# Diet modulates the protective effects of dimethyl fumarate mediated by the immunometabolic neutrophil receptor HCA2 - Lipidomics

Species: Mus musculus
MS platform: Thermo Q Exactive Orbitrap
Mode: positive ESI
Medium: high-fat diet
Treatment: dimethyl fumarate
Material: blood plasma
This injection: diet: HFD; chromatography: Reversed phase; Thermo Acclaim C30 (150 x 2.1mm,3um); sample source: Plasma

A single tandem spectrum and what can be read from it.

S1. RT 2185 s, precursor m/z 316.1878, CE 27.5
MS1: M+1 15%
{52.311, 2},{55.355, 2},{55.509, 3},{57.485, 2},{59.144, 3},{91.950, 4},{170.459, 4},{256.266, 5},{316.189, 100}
Ion formula probably C17H27NNaO3+. A better scan would help confirm this.
